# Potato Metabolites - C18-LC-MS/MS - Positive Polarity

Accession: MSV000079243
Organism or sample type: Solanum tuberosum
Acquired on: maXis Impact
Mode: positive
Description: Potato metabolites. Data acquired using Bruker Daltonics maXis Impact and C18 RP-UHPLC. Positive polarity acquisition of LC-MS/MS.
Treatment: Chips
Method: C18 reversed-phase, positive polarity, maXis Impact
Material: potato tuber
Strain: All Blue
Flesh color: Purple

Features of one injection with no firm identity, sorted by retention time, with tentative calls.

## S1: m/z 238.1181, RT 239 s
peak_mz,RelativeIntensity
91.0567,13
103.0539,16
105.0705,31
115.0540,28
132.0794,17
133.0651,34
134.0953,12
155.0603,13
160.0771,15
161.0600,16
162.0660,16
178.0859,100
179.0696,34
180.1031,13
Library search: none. Tentative formulas, best first: C11H16N3O3+, score 0.41. Low-mass fragments fit 115.0540 C9H7+, 105.0705 C8H9+, 103.0539 C8H7+.

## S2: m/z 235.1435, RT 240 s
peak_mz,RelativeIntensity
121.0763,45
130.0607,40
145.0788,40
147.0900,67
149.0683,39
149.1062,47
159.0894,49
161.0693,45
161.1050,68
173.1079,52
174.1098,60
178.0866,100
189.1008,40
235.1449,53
Best ion formula, uncertain: C13H19N2O2+. Some main peaks are unassigned, so the spectrum may be mixed.

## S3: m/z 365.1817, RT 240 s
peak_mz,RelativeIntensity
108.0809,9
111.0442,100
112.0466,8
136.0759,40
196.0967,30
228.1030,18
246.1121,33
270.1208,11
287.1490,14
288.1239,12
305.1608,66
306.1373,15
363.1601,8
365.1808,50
Best ion formula, uncertain: C17H25N4O5+. Estimated probability 0.56.
Annotated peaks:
- m/z 108.0809 C7H10N+
- m/z 111.0442 C6H7O2+
- m/z 136.0759 C8H10NO+
- m/z 196.0967 C10H14NO3+
- m/z 228.1030 C14H14NO2+
- m/z 246.1121 C14H16NO3+
- m/z 270.1208 C12H18N2O5+•
- m/z 287.1490 C15H19N4O2+
- m/z 288.1239 C16H18NO4+
- m/z 305.1608 C15H21N4O3+
- m/z 365.1808 precursor

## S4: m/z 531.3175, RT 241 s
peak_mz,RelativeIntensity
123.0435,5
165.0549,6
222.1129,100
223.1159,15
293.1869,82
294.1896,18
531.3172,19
[M+H]+ of C28H42N4O6, probably Kukoamine A, O=C(CCc1ccc(O)c(O)c1)NCCCNCCCCNCCCNC(=O)CCc1ccc(O)c(O)c1. Class: Phenols. Estimated probability 0.80.
Ranked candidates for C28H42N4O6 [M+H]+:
- Kukoamine A, O=C(CCc1ccc(O)c(O)c1)NCCCNCCCCNCCCNC(=O)CCc1ccc(O)c(O)c1: 0.80
- Kukoamine B, NCCCN(CCCCNCCCNC(=O)CCc1ccc(O)c(O)c1)C(=O)CCc1ccc(O)c(O)c1: 0.14
- not listed: 0.06
Annotated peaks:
- m/z 123.0435 C7H7O2+ from *Cc1ccc(O)c(O)c1
- m/z 165.0549 C9H9O3+ from *C(=O)CCc1ccc(O)c(O)c1
- m/z 222.1129 C12H16NO3+ from *CCCNC(=O)CCc1ccc(O)c(O)c1
- m/z 293.1869 C16H25N2O3+ from *CCCCNCCCNC(=O)CCc1ccc(O)c(O)c1
- m/z 531.3172 precursor

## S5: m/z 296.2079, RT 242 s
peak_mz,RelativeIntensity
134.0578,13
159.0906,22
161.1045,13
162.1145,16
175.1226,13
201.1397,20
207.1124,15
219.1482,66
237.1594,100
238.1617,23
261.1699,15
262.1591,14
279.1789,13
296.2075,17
Best ion formula, uncertain: C14H26N5O2+. Estimated probability 0.51.
Annotated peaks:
- m/z 134.0578 C6H6N4+•
- m/z 159.0906 C10H11N2+
- m/z 162.1145 C10H14N2+•
- m/z 175.1226 C11H15N2+
- m/z 201.1397 C13H17N2+
- m/z 207.1124 C11H15N2O2+
- m/z 219.1482 C13H19N2O+
- m/z 237.1594 C13H21N2O2+
- m/z 261.1699 C14H21N4O+
- m/z 296.2075 precursor

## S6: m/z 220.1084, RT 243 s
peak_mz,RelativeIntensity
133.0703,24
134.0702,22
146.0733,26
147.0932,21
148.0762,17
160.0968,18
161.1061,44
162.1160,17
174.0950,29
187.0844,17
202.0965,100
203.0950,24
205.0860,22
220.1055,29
Best ion formula, uncertain: C11H14N3O2+. Estimated probability 0.54.
Annotated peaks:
- m/z 134.0702 C7H8N3+
- m/z 146.0733 C10H10O+•
- m/z 148.0762 C9H10NO+
- m/z 161.1061 C10H13N2+
- m/z 162.1160 C10H14N2+•
- m/z 202.0965 C11H12N3O+
- m/z 205.0860 C10H11N3O2+•
- m/z 220.1055 precursor

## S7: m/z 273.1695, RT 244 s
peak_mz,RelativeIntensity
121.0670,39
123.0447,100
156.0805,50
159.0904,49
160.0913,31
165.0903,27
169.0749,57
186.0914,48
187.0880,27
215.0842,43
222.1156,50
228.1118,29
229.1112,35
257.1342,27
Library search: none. Formula: undetermined. Precursor loses C2H7N to 228.1118. Low-mass fragments fit 156.0805 C11H10N+.

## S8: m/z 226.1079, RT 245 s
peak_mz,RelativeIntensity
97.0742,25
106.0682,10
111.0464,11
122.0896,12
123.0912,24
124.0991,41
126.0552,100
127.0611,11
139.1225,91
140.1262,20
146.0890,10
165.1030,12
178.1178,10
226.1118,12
Best ion formula, uncertain: C11H16NO4+. Some main peaks are unassigned, so the spectrum may be mixed.

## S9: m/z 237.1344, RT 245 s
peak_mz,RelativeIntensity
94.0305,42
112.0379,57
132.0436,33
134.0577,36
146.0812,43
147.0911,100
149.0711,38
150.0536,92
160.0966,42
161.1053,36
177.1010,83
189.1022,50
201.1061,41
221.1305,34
Best ion formula, uncertain: C11H17N4O2+. This spectrum alone may not be enough to confirm it. Estimated probability 0.53.
Annotated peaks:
- m/z 132.0436 C8H6NO+
- m/z 134.0577 C6H6N4+•
- m/z 147.0911 C9H11N2+
- m/z 149.0711 C8H9N2O+
- m/z 177.1010 C10H13N2O+

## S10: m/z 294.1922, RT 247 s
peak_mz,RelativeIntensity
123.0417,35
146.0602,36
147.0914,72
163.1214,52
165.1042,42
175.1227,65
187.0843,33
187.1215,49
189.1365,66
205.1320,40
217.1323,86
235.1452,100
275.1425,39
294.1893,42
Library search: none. Formula: undetermined. Low-mass fragments fit 147.0914 C9H11N2+.

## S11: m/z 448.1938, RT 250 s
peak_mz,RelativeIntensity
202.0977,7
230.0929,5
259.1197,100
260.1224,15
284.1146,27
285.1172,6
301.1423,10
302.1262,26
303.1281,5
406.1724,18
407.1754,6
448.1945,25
Tentatively NC1=NC2NCC(CNc3ccc(C(=O)NC(CCC(=O)O)C(=O)O)cc3)NC2C(=O)N1 (C19H25N7O6, [M+H]+). Class: Carboxylic acids and derivatives. Estimated probability 0.57.
Ranked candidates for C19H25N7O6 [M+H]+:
- NC1=NC2NCC(CNc3ccc(C(=O)NC(CCC(=O)O)C(=O)O)cc3)NC2C(=O)N1: 0.57
- not listed: 0.43
Annotated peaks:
- m/z 202.0977 C11H12N3O+
- m/z 230.0929 C12H12N3O2+
- m/z 259.1197 C13H15N4O2+
- m/z 406.1724 C18H24N5O6+
- m/z 448.1945 precursor

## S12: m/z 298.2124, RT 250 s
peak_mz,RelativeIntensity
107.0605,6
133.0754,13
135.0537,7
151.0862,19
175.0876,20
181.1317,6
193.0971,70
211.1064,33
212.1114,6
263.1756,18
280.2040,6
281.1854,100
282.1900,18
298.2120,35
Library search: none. Tentative formulas, best first: C15H28N3O3+, score 0.91. Top candidate: [M+H]+ of C15H27N3O3. Assuming C15H28N3O3+: peaks explained: 281.1854 C15H25N2O3+, 263.1756 C15H23N2O2+, 211.1064 C10H15N2O3+, 151.0862 C8H11N2O+, 133.0754 C8H9N2+, 107.0605 C6H7N2+. Precursor loses NH3 to 281.1854, H2O + NH3 to 263.1756.

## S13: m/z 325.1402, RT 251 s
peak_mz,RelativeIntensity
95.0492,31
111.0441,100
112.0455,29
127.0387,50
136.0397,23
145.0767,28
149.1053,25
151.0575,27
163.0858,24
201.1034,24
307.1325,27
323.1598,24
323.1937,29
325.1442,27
Best ion formula, uncertain: C15H21N2O6+. A better scan would help confirm this. Estimated probability 0.63.
Ranked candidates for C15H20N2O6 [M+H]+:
- Quinoxalinedione + 2Methyl +, Cc1cc2[nH]c(=O)c(=O)n(CC(O)C(O)C(O)CO)c2cc1C: 0.19
- Cc1cc2[nH]c(=O)c(=O)n(C(O)C(O)C(O)CCO)c2cc1C (in silico): 0.03
- not listed: 0.78
Annotated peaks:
- m/z 95.0492 C6H7O+
- m/z 111.0441 C6H7O2+
- m/z 127.0387 C6H7O3+
- m/z 136.0397 C7H6NO2+
- m/z 145.0767 C9H9N2+
- m/z 163.0858 C9H11N2O+
- m/z 201.1034 C12H13N2O+

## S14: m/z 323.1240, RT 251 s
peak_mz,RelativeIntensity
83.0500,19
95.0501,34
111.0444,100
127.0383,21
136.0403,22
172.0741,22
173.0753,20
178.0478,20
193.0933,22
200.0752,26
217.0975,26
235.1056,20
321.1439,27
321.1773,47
Best ion formula, uncertain: C15H19N2O6+. Estimated probability 0.66.
Annotated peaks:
- m/z 83.0500 C5H7O+
- m/z 95.0501 C6H7O+
- m/z 111.0444 C6H7O2+
- m/z 127.0383 C6H7O3+
- m/z 136.0403 C7H6NO2+
- m/z 217.0975 C12H13N2O2+

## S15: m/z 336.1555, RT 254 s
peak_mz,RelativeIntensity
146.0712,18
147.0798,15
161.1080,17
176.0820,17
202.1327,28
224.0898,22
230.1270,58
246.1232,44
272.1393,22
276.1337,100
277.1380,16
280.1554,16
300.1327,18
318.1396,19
Best ion formula, uncertain: C16H22N3O5+. Estimated probability 0.50.
Annotated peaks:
- m/z 146.0712 C8H8N3+
- m/z 147.0798 C10H11O+
- m/z 161.1080 C10H13N2+
- m/z 176.0820 C9H10N3O+
- m/z 202.1327 C12H16N3+
- m/z 230.1270 C13H16N3O+
- m/z 246.1232 C13H16N3O2+
- m/z 272.1393 C15H18N3O2+
- m/z 276.1337 C14H18N3O3+
- m/z 280.1554 C15H22NO4+
- m/z 300.1327 C16H18N3O3+
